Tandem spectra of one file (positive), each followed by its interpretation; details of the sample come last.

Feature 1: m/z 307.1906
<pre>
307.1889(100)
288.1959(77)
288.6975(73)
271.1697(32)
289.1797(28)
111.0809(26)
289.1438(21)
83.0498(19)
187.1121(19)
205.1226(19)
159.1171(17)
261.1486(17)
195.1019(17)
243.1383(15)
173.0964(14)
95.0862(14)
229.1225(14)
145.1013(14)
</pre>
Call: Neutral losses: 2 H2O to 271.1697, C2H6O to 261.1486. By mass alone: 159.1171 C12H15+, 111.0809 C7H11O+, 83.0498 C5H7O+. Formula: undetermined. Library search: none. RT 7.3 min.

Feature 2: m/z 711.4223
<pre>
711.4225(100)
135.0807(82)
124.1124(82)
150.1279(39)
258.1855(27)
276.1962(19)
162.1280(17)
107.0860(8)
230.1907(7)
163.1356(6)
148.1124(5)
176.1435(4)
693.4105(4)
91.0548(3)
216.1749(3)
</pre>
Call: By mass alone: 150.1279 C10H16N+, 135.0807 C9H11O+, 124.1124 C8H14N+. Tentative formulas, best first: C40H59N2O9+ (87% of fragment height). If right, neutral C40H58N2O9, [M+H]+. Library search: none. RT 7.3 min.

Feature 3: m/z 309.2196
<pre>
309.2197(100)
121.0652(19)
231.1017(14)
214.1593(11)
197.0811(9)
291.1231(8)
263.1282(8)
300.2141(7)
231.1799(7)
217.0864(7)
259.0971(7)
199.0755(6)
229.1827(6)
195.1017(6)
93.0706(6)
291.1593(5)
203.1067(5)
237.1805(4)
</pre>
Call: By mass alone: 121.0652 C8H9O+, 93.0706 C7H9+. Formula: undetermined. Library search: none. RT 7.3 min.

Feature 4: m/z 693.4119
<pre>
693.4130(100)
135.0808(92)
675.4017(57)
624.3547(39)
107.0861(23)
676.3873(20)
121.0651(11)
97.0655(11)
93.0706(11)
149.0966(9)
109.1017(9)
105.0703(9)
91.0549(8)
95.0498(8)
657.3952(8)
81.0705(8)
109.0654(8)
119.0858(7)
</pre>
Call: Neutral losses: NH3 to 676.3873. By mass alone: 135.0808 C9H11O+, 121.0651 C8H9O+, 107.0861 C8H11+. Tentative formulas, best first: C40H57N2O8+ (93% of fragment height); C32H61N4O10S+ (93% of fragment height). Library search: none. RT 7.3 min.

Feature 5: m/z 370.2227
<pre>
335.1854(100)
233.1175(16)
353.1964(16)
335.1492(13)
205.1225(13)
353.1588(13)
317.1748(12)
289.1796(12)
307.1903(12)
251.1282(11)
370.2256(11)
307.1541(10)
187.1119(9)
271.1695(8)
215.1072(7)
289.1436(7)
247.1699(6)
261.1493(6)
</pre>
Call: Neutral losses: NH3 to 353.1964. Likely formula C19H28O6 ([M+NH4]+, ion C19H32NO6+). RT 7.4 min.

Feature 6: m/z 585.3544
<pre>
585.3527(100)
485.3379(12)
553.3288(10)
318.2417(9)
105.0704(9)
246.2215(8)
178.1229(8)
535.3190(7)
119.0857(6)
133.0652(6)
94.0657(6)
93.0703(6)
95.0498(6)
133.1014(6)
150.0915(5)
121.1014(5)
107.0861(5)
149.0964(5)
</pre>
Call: Likely formula C33H48N2O7 ([M+H]+, ion C33H49N2O7+). RT 7.4 min.

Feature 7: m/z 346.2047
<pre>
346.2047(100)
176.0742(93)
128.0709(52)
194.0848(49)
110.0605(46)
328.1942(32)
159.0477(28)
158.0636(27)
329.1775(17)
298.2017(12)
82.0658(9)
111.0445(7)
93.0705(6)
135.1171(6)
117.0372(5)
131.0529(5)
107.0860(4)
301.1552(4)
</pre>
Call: Neutral losses: H2O to 328.1942, CH4S to 298.2017. Best ion formula, uncertain: C17H32NO4S+. RT 7.4 min.

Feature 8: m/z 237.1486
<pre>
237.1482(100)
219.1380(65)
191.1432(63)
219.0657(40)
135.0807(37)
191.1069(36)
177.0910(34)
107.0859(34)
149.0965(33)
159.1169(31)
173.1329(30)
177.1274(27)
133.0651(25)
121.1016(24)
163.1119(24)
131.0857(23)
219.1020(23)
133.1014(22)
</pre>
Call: Neutral losses: H2O to 219.1380, CH2O2 to 191.1432, C2H6O to 191.1069, CH2O2 + H2O to 173.1329. Likely formula C14H20O3 ([M+H]+, ion C14H21O3+). RT 7.5 min.

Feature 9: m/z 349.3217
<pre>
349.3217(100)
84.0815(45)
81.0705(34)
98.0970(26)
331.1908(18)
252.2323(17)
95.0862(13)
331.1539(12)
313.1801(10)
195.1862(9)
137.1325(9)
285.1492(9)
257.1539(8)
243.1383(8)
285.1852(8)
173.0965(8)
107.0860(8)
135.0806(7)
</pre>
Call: By mass alone: 98.0970 C6H12N+, 84.0815 C5H10N+, 81.0705 C6H9+. Commonly read as 84.0815 (lysine or pipecolate immonium), though other structures fit. Tentative formulas, best first: C22H41N2O+ (50% of fragment height). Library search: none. RT 7.6 min.

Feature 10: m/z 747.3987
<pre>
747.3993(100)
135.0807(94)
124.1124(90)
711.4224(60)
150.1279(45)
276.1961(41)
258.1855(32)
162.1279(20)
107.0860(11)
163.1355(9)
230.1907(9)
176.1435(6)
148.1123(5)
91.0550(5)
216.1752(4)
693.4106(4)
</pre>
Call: By mass alone: 150.1279 C10H16N+, 135.0807 C9H11O+, 124.1124 C8H14N+. Formula: undetermined. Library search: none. RT 7.6 min.

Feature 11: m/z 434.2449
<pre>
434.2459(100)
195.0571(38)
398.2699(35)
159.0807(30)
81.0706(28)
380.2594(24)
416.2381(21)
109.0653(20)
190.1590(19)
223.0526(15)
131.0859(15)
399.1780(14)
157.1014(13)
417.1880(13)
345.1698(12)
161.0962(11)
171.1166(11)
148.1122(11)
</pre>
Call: Neutral losses: HCl to 398.2699. By mass alone: 159.0807 C11H11O+, 109.0653 C7H9O+, 81.0706 C6H9+. Formula: undetermined. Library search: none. RT 7.6 min.

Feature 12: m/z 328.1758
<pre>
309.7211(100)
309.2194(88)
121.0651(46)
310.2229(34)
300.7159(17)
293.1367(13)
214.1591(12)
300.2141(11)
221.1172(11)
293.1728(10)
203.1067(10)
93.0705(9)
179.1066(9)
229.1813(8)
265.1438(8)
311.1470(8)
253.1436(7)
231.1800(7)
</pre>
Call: The ion is C16H26NO6+. This scan alone may not settle the call. Some main peaks are unassigned, so the spectrum may be mixed. RT 7.6 min.

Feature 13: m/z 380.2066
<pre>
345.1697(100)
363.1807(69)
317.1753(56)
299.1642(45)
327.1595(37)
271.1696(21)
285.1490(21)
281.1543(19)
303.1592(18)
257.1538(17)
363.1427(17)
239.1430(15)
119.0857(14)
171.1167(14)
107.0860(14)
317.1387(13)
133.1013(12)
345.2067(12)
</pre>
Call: Neutral losses: NH3 to 363.1807, H2O + NH3 to 345.1697. Likely formula C20H26O6 ([M+NH4]+, ion C20H30NO6+). RT 7.6 min.

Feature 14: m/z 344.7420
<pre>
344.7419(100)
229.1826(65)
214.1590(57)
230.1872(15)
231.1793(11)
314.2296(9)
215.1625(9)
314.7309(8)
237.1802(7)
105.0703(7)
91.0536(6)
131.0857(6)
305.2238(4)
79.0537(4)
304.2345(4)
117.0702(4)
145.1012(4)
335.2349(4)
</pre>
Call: By mass alone: 131.0857 C10H11+, 117.0702 C9H9+, 105.0703 C8H9+. Formula: undetermined. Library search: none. RT 7.6 min.

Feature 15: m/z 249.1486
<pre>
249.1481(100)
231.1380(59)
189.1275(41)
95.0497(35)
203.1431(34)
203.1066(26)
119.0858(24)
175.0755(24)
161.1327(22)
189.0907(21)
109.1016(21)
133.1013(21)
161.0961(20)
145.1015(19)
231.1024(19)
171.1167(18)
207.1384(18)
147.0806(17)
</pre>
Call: Neutral losses: H2O to 231.1380, CH2O2 to 203.1431, C2H6O to 203.1066, C2H4O2 to 189.1275. Likely formula C15H20O3 ([M+H]+, ion C15H21O3+). RT 7.6 min.

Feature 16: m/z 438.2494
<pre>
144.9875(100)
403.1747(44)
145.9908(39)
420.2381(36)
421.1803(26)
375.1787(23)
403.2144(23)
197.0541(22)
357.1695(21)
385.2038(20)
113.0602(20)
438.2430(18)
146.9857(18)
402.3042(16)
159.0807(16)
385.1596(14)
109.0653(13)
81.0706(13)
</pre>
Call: Neutral losses: H2O + NH3 to 403.2144. Best ion formula, uncertain: C23H36NO7+. This scan alone may not settle the call. RT 7.7 min.

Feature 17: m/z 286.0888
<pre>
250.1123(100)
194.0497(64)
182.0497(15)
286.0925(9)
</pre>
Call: Neutral losses: HCl to 250.1123. Likely formula C11H16ClN5S ([M+H]+, ion C11H17ClN5S+). RT 7.7 min.

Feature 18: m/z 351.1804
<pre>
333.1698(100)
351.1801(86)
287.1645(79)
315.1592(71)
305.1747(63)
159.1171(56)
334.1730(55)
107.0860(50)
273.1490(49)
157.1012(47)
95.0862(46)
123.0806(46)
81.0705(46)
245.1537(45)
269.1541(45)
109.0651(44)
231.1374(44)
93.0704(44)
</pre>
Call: Neutral losses: CH2O2 + H2O to 287.1645. Likely formula C19H26O6 ([M+H]+, ion C19H27O6+). RT 7.7 min.

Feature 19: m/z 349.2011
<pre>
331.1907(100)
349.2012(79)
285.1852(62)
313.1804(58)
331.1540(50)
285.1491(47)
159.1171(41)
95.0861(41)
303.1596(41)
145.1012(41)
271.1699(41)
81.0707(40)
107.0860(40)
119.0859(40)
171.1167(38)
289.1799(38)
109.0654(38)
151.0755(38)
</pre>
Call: Neutral losses: H2O to 331.1907, 2 H2O to 313.1804, C2H6O to 303.1596, CH2O2 + H2O to 285.1852. Likely formula C20H28O5 ([M+H]+, ion C20H29O5+). RT 7.7 min.

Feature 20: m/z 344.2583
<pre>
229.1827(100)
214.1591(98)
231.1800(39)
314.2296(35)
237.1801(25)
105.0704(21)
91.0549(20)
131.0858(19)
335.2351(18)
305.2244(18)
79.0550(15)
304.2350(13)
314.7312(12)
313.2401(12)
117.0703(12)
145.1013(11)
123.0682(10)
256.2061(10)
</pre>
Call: By mass alone: 131.0858 C10H11+, 105.0704 C8H9+, 91.0549 C7H7+. Commonly read as 91.0549 (benzyl or tropylium), though other structures fit. Formula: undetermined. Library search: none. RT 7.7 min.

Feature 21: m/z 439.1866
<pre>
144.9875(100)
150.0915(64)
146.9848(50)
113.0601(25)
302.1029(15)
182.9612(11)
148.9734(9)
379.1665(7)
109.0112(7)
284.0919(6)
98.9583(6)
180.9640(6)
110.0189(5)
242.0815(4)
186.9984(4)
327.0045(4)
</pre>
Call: Best ion formula, uncertain: C24H27N2O6+. This scan alone may not settle the call. RT 7.7 min.

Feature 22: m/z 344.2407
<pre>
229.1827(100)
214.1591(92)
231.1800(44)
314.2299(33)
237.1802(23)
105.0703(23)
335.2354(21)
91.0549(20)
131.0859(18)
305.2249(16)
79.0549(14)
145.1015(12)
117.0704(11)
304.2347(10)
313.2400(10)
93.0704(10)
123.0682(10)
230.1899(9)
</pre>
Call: By mass alone: 131.0859 C10H11+, 105.0703 C8H9+, 91.0549 C7H7+. Commonly read as 91.0549 (benzyl or tropylium), though other structures fit. Formula: undetermined. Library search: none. RT 7.7 min.

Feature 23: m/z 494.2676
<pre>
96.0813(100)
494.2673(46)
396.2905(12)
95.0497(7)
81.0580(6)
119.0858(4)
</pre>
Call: By mass alone: 96.0813 C6H10N+, 95.0497 C6H7O+. Formula: undetermined. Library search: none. RT 7.7 min.

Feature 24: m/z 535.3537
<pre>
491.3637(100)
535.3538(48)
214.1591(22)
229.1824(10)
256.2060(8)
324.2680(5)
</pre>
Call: Best ion formula, uncertain: C33H47N2O4+. RT 7.7 min.

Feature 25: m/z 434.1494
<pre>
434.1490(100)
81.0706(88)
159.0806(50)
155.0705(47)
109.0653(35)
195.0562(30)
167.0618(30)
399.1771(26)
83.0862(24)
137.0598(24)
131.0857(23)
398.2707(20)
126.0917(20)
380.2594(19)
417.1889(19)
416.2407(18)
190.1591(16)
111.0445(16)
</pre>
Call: By mass alone: 159.0806 C11H11O+, 155.0705 C8H11O3+, 81.0706 C6H9+. Formula: undetermined. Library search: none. RT 7.8 min.

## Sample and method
Source given for the study: environmental samples
Instrument: Q Exactive
Study design: Non-targeted LC-MS/MS of solid-phase (PPL) extracts of dissolved organic matter from seawater communities of the California Current Ecosystem, sampled in summer 2019. Runs are field samples with pooled QC and blank injections.
Preparation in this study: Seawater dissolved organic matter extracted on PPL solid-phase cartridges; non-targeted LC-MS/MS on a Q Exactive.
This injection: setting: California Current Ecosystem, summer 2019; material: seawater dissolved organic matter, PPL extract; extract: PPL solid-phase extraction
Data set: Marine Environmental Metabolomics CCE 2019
